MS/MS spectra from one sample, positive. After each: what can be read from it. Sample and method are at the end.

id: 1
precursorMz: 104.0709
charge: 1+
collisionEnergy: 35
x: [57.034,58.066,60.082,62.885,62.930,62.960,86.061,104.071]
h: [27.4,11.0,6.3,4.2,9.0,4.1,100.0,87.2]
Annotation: [M+H]+ of C4H9NO2, probably 3-aminoisobutanoic acid, CC(CN)C(=O)O. Retention 1.5 min.
Possible structures for C4H9NO2 [M+H]+ (probability): 0.79 3-aminoisobutanoic acid, CC(CN)C(=O)O | 0.21 none of these
Annotated peaks: 104.071 = C4H10NO2+ (precursor) | 86.061 = C4H8NO+ (loss of H2O) | 60.082 = C3H10N+ (loss of CO2) | 58.066 = C3H8N+ (loss of CH2O2) | 57.034 = C3H5O+ (loss of CH5NO)

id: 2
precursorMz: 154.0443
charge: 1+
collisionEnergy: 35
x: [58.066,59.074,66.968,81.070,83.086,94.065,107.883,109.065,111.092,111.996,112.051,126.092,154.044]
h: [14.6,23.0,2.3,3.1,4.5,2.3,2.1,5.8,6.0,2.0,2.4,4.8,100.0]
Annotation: By mass alone: 109.065 C7H9O+, 94.065 C6H8N+, 81.070 C6H9+. Retention 1.4 min.

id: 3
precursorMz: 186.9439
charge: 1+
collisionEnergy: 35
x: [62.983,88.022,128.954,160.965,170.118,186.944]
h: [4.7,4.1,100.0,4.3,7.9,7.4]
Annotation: Reads as inorganic or metal-containing ion. Retention 1.4 min.

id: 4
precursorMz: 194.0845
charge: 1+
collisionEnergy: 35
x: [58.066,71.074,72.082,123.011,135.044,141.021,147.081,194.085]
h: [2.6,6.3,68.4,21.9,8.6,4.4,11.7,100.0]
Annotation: Ion formula probably C7H16NO3S+. Retention 1.5 min.
Annotated peaks: 194.085 = C7H16NO3S+ (precursor) | 123.011 = C3H7O3S+ (loss of C4H9N) | 72.082 = C4H10N+

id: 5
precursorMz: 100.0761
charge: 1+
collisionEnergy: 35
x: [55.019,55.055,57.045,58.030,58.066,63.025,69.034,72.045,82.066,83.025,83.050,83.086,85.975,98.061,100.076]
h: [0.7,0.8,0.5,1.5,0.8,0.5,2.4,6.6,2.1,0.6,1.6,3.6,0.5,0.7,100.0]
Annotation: C5H10NO+; most likely C5H9NO as [M+H]+. No structure assigned. Retention 1.5 min.
Possible structures for C5H9NO [M+H]+ (probability): 0.16 Butyl isocyanate, CCCCN=C=O | 0.07 4-ethylazetidin-2-one, CCC1CC(=O)N1 | 0.77 none of these
Annotated peaks: 100.076 = C5H10NO+ (precursor) | 83.050 = C5H7O+ (loss of NH3) | 82.066 = C5H8N+ (loss of H2O) | 72.045 = C3H6NO+ (loss of C2H4) | 69.034 = C4H5O+ (loss of CH5N) | 58.066 = C3H8N+ (loss of C2H2O) | 58.030 = C2H4NO+ (loss of C3H6) | 55.055 = C4H7+ (loss of CH3NO) | 55.019 = C3H3O+ (loss of C2H7N)

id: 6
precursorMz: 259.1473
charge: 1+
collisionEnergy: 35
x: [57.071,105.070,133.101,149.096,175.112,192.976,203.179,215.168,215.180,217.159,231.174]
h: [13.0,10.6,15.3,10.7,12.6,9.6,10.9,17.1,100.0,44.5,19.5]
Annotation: By mass alone: 133.101 C10H13+, 105.070 C8H9+. Retention 1.5 min.

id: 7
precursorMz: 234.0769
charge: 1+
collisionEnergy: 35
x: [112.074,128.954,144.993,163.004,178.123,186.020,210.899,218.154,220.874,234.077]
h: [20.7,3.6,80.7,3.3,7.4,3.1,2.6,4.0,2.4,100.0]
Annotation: Tentatively C[N+](C)(CCO)CCCS(=O)(=O)[O-] (C7H17NO4S, [M+Na]+). Likely class: Organic sulfonic acids and derivatives. Retention 1.5 min.
Possible structures for C7H17NO4S [M+Na]+ (probability): 0.54 C[N+](C)(CCO)CCCS(=O)(=O)[O-] | 0.46 none of these
Annotated peaks: 234.077 = C7H17NNaO4S+ (precursor) | 163.004 = C3H8NaO4S+ (loss of C4H9N) | 144.993 = C3H6NaO3S+ (loss of C4H11NO) | 112.074 = C4H11NNaO+

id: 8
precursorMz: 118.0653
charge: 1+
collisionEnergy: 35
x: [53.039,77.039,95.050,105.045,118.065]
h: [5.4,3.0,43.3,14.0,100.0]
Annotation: Ion formula probably C8H8N+. Retention 1.4 min.

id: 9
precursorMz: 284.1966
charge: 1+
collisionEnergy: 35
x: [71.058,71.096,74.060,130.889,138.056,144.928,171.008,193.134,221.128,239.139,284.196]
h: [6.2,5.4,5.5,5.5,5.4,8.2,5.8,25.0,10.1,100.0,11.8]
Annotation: Ion formula probably C14H26N3O3+. Retention 1.6 min.
Annotated peaks: 284.196 = C14H26N3O3+ (precursor) | 239.139 = C12H19N2O3+ (loss of C2H7N) | 221.128 = C12H17N2O2+ (loss of C2H9NO) | 193.134 = C11H17N2O+ (loss of C3H9NO2) | 138.056 = C7H8NO2+ | 74.060 = C3H8NO+

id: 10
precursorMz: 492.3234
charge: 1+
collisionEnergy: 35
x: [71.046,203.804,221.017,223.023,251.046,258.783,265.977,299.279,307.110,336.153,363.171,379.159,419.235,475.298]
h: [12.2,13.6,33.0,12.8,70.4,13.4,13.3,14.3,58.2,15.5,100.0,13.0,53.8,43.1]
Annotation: Ion formula probably C28H47NO4P+. A better scan would help confirm this. Retention 1.4 min.

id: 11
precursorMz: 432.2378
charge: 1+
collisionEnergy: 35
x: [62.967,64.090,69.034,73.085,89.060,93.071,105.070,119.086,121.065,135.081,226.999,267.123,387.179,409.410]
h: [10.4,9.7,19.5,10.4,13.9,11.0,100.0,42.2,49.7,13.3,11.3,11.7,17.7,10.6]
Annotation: Ion formula probably C24H34NO6+. Retention 1.6 min.
Annotated peaks: 267.123 = C14H19O5+ | 135.081 = C9H11O+ | 121.065 = C8H9O+ | 119.086 = C9H11+ | 105.070 = C8H9+ | 93.071 = C7H9+ | 69.034 = C4H5O+

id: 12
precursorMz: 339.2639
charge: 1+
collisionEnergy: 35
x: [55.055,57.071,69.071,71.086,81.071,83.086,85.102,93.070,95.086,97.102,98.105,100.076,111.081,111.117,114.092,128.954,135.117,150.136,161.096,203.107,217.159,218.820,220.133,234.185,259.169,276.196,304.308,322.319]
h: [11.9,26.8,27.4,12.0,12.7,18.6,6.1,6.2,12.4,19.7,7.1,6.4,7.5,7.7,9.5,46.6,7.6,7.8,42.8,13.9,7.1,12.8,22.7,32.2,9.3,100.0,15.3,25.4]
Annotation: By mass alone: 135.117 C10H15+, 114.092 C6H12NO+, 111.117 C8H15+, 111.081 C7H11O+, 100.076 C5H10NO+, 97.102 C7H13+, 95.086 C7H11+, 93.070 C7H9+, 85.102 C6H13+, 83.086 C6H11+. Retention 1.5 min.

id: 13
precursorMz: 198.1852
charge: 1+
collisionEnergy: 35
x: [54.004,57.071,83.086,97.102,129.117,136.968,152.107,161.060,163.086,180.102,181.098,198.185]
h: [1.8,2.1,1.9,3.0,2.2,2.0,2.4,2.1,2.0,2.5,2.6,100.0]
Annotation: Ion formula probably C12H24NO+. The spectrum may be mixed. Retention 1.3 min.

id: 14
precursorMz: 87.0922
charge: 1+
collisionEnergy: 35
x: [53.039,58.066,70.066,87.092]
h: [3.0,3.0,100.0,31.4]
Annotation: C4H11N2+; most likely C4H10N2 as [M+H]+. No structure assigned. Retention 1.5 min.
Possible structures for C4H10N2 [M+H]+ (probability): 0.11 2-methylprop-1-ene-1,1-diamine, CC(C)=C(N)N | 0.04 1-imino-2-methylpropan-2-amine, CC(C)(N)C=N | 0.04 but-3-ene-1,1-diamine, C=CCC(N)N | 0.04 2-(methylideneamino)propan-2-amine, C=NC(C)(C)N | 0.03 pyrrolidin-3-amine, NC1CCNC1 | 0.74 none of these
Annotated peaks: 87.092 = C4H11N2+ (precursor) | 70.066 = C4H8N+ (loss of NH3)

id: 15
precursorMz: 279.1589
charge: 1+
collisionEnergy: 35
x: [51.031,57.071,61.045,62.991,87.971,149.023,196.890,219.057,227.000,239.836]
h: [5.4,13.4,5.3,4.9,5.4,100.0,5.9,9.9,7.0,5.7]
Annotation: [M+H]+ of C16H22O4; a weak lead is Dibutyl phthalate, CCCCOC(=O)c1ccccc1C(=O)OCCCC or something close to it. Likely class: Benzene and substituted derivatives. Retention 1.6 min.
Possible structures for C16H22O4 [M+H]+ (probability): 0.52 Dibutyl phthalate, CCCCOC(=O)c1ccccc1C(=O)OCCCC | 0.13 Diisobutyl phthalate, CC(C)COC(=O)c1ccccc1C(=O)OCC(C)C | 0.35 none of these
Annotated peaks: 149.023 = C8H5O3+ | 57.071 = C4H9+

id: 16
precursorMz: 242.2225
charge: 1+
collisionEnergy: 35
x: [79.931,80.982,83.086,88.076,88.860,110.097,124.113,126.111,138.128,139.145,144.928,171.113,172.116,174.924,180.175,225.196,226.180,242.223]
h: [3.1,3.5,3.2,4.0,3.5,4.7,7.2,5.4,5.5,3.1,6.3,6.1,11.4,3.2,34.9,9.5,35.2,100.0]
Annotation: Neutral losses: NH3 to 225.196. By mass alone: 138.128 C9H16N+, 124.113 C8H14N+, 110.097 C7H12N+, 88.076 C4H10NO+, 83.086 C6H11+. Retention 1.4 min.

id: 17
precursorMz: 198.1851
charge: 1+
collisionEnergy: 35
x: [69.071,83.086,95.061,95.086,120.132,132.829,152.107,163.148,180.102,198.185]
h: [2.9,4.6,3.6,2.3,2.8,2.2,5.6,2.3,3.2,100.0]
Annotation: Ion formula probably C12H24NO+. The spectrum may be mixed. Retention 1.5 min.

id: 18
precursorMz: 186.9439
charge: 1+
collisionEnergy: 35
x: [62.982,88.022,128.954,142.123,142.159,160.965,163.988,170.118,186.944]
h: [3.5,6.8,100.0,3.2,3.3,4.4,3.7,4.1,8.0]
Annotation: Reads as inorganic or metal-containing ion. Retention 1.6 min.

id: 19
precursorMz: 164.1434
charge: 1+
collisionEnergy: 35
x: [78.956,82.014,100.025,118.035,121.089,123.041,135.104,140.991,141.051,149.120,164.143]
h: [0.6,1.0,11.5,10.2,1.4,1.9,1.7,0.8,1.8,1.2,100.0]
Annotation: Ion formula probably C11H18N+. Retention 1.4 min.

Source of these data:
Instrument: Q Exactive
Run type: standard
Method: HILIC positive mode DDA
Material: standard mix of compounds in water
This injection: sample source: Standards; chromatography: HILIC; SeQuant ZIC- pHILIC (150 x 2.1mm,5um)
Data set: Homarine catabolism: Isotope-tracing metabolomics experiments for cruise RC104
